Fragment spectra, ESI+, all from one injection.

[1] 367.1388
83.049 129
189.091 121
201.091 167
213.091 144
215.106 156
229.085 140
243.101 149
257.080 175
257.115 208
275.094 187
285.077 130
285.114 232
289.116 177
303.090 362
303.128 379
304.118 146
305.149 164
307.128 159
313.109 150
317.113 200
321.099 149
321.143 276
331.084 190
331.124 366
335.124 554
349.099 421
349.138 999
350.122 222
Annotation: Ion formula C18H23O8+; adduct and structure open. A better scan would help confirm this. RT = 2.9 min

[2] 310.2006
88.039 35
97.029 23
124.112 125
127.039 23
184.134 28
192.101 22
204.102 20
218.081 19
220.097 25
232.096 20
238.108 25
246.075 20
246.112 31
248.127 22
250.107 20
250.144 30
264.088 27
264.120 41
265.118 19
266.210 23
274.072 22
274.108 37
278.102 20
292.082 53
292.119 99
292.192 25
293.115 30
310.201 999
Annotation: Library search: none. No confident formula. Losses from the precursor: CO2 to 266.210. By mass alone: 127.039 C6H7O3+, 124.112 C8H14N+, 97.029 C5H5O2+, 88.039 C3H6NO2+. RT = 3.0 min

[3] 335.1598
85.029 66 C4H5O2+
91.021 25
113.023 30 C5H5O3+
117.070 25 C9H9+
129.070 23 C10H9+
143.086 20 C11H11+
145.065 21 C10H9O+
185.027 71
187.076 21 C12H11O2+
203.037 95
215.071 28 C13H11O3+
229.133 23 C14H17N2O+
243.115 65
257.092 23 C14H13N2O3+ (C3H10O2 lost)
257.129 42 C15H17N2O2+ (C2H6O3 lost)
271.104 27
275.102 30
275.139 49 C15H19N2O3+ (C2H4O2 lost)
285.124 22 C16H17N2O3+ (CH6O2 lost)
289.115 50
289.153 30
291.134 20 C15H19N2O4+ (C2H4O lost)
299.101 30
303.098 34
303.133 354 C16H19N2O4+ (CH4O lost)
317.112 119
317.149 116 C17H21N2O4+ (H2O lost)
335.161 999 C17H23N2O5+ precursor
Annotation: Best ion formula, uncertain: C17H23N2O5+. This spectrum alone may not be enough to confirm it. (p = 0.55). RT = 3.0 min

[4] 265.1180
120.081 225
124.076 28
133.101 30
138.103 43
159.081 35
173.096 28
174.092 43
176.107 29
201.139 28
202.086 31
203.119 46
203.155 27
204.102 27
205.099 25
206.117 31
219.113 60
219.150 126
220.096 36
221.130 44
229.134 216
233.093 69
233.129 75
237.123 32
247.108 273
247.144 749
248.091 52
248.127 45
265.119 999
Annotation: Ion formula C13H17N2O4+; adduct and structure open. RT = 3.1 min

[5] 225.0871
93.070 15
95.049 16
105.070 21 C8H9+
119.086 15
124.076 30 C7H10NO+
133.065 15
133.076 25 C8H9N2+ (C2H4O4 lost)
135.080 18
137.060 19 C8H9O2+ (C2H4N2O2 lost)
151.075 21 C9H11O2+ (CH2N2O2 lost)
161.071 148 C9H9N2O+ (CH2O2 + H2O lost)
161.095 15
164.071 56 C9H10NO2+ (CH3NO2 lost)
165.055 28 C9H9O3+ (CH4N2O lost)
165.066 16
165.091 18
179.070 23
179.082 130 C9H11N2O2+ (CH2O2 lost)
179.118 17
180.089 36
180.103 22
181.076 458
181.096 15
189.067 23 C10H9N2O2+ (2 H2O lost)
207.077 295 C10H11N2O3+ (H2O lost)
207.114 78
208.097 26
225.088 999 C10H13N2O4+ precursor
Annotation: Likely formula C10H12N2O4 ([M+H]+, ion C10H13N2O4+). (p = 0.93). RT = 3.1 min

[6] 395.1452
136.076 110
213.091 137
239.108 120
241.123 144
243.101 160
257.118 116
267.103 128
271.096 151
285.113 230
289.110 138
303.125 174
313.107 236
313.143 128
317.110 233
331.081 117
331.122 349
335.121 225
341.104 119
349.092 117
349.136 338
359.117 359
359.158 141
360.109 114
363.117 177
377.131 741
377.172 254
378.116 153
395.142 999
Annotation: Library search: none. No confident formula. Losses from the precursor: H2O + NH3 to 360.109. By mass alone: 136.076 C8H10NO+. RT = 3.2 min

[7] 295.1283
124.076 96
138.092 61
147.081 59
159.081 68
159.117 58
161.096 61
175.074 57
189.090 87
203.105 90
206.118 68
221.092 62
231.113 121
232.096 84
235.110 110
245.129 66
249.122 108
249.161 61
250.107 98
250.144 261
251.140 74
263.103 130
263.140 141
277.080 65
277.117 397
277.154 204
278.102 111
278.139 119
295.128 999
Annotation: Ion formula C14H19N2O5+; adduct and structure open. RT = 3.2 min

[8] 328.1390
117.055 299 C5H9O3+
178.086 408 C10H12NO2+
203.107 199 C13H15O2+
208.134 185 C12H18NO2+
219.103 215
222.113 442 C12H16NO3+
224.092 765 C11H14NO4+
246.114 187
247.095 302
250.107 259 C13H16NO4+ (C2H6O3 lost)
264.089 218
264.124 346 C14H18NO4+ (CH2O2 + H2O lost)
265.105 361
268.118 273 C13H18NO5+ (C2H4O2 lost)
274.106 276
275.092 231 C15H15O5+ (2 H2O + NH3 lost)
278.103 187 C14H16NO5+ (CH6O2 lost)
282.134 498 C14H20NO5+ (CH2O2 lost)
292.119 577 C15H18NO5+ (2 H2O lost)
293.102 610 C15H17O6+ (H2O + NH3 lost)
293.138 224
296.113 307 C14H18NO6+ (CH4O lost)
296.149 550
310.092 347
310.129 977 C15H20NO6+ (H2O lost)
310.161 231
311.111 628
328.141 999 C15H22NO7+ precursor
Annotation: Likely formula C15H21NO7 ([M+H]+, ion C15H22NO7+). (p = 0.84). RT = 3.5 min

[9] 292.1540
126.092 18 C7H12NO+
186.092 11 C12H12NO+
188.107 14 C12H14NO+
190.086 21 C11H12NO2+
197.081 11 C10H13O4+ (C6H9N lost)
204.102 12 C12H14NO2+ (C4H8O2 lost)
211.097 15 C11H15O4+ (C5H7N lost)
214.087 40 C13H12NO2+ (C3H10O2 lost)
214.123 12 C14H16NO+ (C2H6O3 lost)
218.119 13 C13H16NO2+ (C3H6O2 lost)
227.164 14
228.102 12 C14H14NO2+ (C2H8O2 lost)
228.139 12 C15H18NO+ (CH2O2 + H2O lost)
229.107 20
232.096 17
239.091 10
246.111 23
246.150 20
257.103 17
260.094 11
260.126 19
274.072 18
274.109 44
274.145 52 C16H20NO3+ (H2O lost)
274.180 18
275.111 16
275.140 11
292.155 999 C16H22NO4+ precursor
Annotation: Best ion formula, uncertain: C16H22NO4+. (p = 0.82). RT = 3.6 min.
Chance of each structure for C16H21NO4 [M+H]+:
4-cyano-4-(3,4-dimethoxyphenyl)-5-methylhexanoic acid, COc1ccc(C(C#N)(CCC(=O)O)C(C)C)cc1OC, p=0.14
O=C1C=C2C(O)(CCCN3CCC4=CCC(O)CC423)CO1, p=0.06
not listed, p=0.80

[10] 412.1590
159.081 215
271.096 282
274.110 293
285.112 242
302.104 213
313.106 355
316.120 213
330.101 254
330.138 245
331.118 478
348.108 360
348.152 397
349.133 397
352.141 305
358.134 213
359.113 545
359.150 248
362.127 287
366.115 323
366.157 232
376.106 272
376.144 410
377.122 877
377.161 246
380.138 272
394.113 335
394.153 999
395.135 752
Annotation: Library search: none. No confident formula. Losses from the precursor: H2O + NH3 to 377.122. RT = 3.6 min

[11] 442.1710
83.049 207 C5H7O+
85.029 290 C4H5O2+
95.049 222 C6H7O+
97.029 214 C5H5O2+
99.044 362 C5H7O2+
111.044 297 C6H7O2+
125.060 218 C7H9O2+
175.097 377 C8H15O4+
211.112 220 C15H15O+
227.107 228 C15H15O2+
297.111 239
315.123 324 C18H19O5+
329.102 209 C18H17O6+
343.118 395 C19H19O6+ (CH9NO4 lost)
347.114 216 C18H19O7+ (C2H9NO3 lost)
360.111 204
361.092 226 C18H17O8+ (C2H11NO2 lost)
361.129 590 C19H21O7+ (CH7NO3 lost)
378.120 364 C18H20NO8+ (C2H8O2 lost)
379.141 427
389.124 671 C20H21O8+ (2 H2O + NH3 lost)
406.117 332
407.136 999
410.147 223
424.120 246
424.167 315
425.149 625
442.171 556 C20H28NO10+ precursor
Annotation: Best ion formula, uncertain: C20H28NO10+. (p = 0.81). RT = 3.7 min

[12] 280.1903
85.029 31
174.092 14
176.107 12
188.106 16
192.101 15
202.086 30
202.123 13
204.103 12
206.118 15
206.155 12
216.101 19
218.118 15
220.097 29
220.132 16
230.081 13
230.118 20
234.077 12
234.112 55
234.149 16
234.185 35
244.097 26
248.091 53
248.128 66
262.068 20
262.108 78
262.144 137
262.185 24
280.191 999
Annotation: Best ion formula, uncertain: C16H26NO3+. RT = 3.8 min

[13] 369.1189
173.096 430 C12H13O+
175.075 403 C11H11O2+
185.096 410 C13H13O+
189.091 418 C12H13O2+
201.091 583 C13H13O2+
203.107 483 C13H15O2+
215.107 436 C14H15O2+
217.086 564 C13H13O3+
231.101 484
241.123 461
243.101 420 C15H15O3+
245.081 494 C14H13O4+
245.117 555
259.095 657
277.107 573 C15H17O5+ (C2H4O4 lost)
287.092 672 C16H15O5+ (CH6O4 lost)
287.128 807
291.086 391 C15H15O6+ (C2H6O3 lost)
305.103 980 C16H17O6+ (CH2O2 + H2O lost)
305.138 482
315.123 489
323.114 623
333.098 703 C17H17O7+ (2 H2O lost)
333.134 795
351.111 999
351.151 738
352.142 428
369.119 794 C17H21O9+ precursor
Annotation: Best ion formula, uncertain: C17H21O9+. A better scan would help confirm this. (p = 0.71). RT = 3.8 min

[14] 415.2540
87.044 60 C4H7O2+
89.060 999 C4H9O2+ from *CCOCCO
131.071 23
133.086 605 C6H13O3+ from *CCOCCOCCO
135.081 20
153.055 20
163.076 25
177.112 123 C8H17O4+ from *CCOCCOCCOCCO
189.092 22
201.092 24
243.102 20
245.082 21
273.113 22
287.128 21
291.088 21
315.123 23
333.098 25
333.131 27
351.106 32
351.147 20
361.130 23
379.096 23
379.144 35
380.140 21
Annotation: [M+H]+ of C18H38O10, probably Nonaethylene glycol, OCCOCCOCCOCCOCCOCCOCCOCCOCCO. Class: Organooxygen compounds. (p = 0.88). RT = 3.8 min.
Chance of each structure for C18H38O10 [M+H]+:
Nonaethylene glycol, OCCOCCOCCOCCOCCOCCOCCOCCOCCO, p=0.88
not listed, p=0.12

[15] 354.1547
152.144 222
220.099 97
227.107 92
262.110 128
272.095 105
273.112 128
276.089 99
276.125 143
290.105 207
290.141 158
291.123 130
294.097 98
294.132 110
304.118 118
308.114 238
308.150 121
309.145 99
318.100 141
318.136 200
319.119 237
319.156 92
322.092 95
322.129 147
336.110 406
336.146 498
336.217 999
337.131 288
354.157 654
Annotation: Best ion formula, uncertain: C17H24NO7+. This ion alone may not settle the call. RT = 3.9 min

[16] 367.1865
157.101 33 C12H13+
159.081 31 C11H11O+
164.071 43 C9H10NO2+
171.117 30 C13H15+
173.097 40 C12H13O+
175.075 32 C11H11O2+
185.096 30 C13H13O+
187.112 31 C13H15O+
201.089 35
215.107 44 C14H15O2+
233.130 161 C13H17N2O2+
243.100 45
257.116 53
261.111 33
271.097 33 C16H15O4+ (C2H12N2O2 lost)
275.095 30
275.129 41 C16H19O4+ (C2H8N2O2 lost)
285.113 63 C17H17O4+ (CH10N2O2 lost)
289.112 35
303.124 95 C17H19O5+ (CH8N2O lost)
317.112 39
321.137 52
331.120 70
335.124 80
349.135 129
349.176 47 C18H25N2O5+ (H2O lost)
350.126 30
367.188 999 C18H27N2O6+ precursor
Annotation: Best ion formula, uncertain: C18H27N2O6+. This spectrum alone may not be enough to confirm it. (p = 0.58). RT = 3.9 min

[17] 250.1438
91.054 44 C7H7+
101.060 26 C5H9O2+
115.075 19 C6H11O2+
119.086 20 C9H11+
148.076 16 C9H10NO+
150.092 170 C9H12NO+
158.060 22
162.091 20 C10H12NO+ (C4H8O2 lost)
176.071 21 C10H10NO2+ (C4H10O lost)
186.055 21
188.017 22
190.050 16
190.084 23
190.123 19 C12H16NO+ (C2H4O2 lost)
204.066 42
204.101 45 C12H14NO2+ (C2H6O lost)
204.139 32 C13H18NO+ (CH2O2 lost)
218.082 25
218.117 55 C13H16NO2+ (CH4O lost)
222.076 63
222.113 18 C12H16NO3+ (C2H4 lost)
232.006 106
232.060 35
232.097 87
232.133 172 C14H18NO2+ (H2O lost)
232.153 54
236.056 18
250.144 999 C14H20NO3+ precursor
Annotation: Ion formula C14H20NO3+; adduct and structure open. A better scan would help confirm this. (p = 0.98). RT = 4.1 min

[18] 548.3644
81.034 42 C5H5O+
85.029 49 C4H5O2+
86.097 135
87.044 146 C4H7O2+
89.060 999 C4H9O2+
95.050 56 C6H7O+
109.065 36
115.087 220
121.065 36
131.071 32
133.086 832 C6H13O3+
135.081 35
136.076 226
147.081 63 C10H11O+
149.061 43 C9H9O2+
151.075 35
153.055 35
159.080 39
165.091 33
177.113 328 C8H17O4+
196.133 36
207.064 35
221.137 43
235.097 34
503.305 197 C22H47O12+ (C2H7N lost)
530.190 44
531.182 32
548.365 67 C24H54NO12+ precursor
Annotation: Ion formula C24H54NO12+; adduct and structure open. Class: Organooxygen compounds. A better scan would help confirm this. (p = 0.94). RT = 4.3 min

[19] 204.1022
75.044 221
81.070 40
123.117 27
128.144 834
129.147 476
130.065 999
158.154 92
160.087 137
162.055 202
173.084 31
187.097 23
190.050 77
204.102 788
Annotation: Likely formula C12H13NO2 ([M+H]+, ion C12H14NO2+). RT = 4.4 min

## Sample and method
Source given for the study: environmental samples
Acquired on: Q-Exactive
Study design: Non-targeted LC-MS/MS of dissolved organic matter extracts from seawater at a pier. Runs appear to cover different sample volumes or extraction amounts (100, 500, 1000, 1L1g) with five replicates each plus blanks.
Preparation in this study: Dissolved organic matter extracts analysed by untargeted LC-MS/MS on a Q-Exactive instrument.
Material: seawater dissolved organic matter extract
Method: Q-Exactive LC-MS/MS
Project: DOM Scripps Pier - 02162016
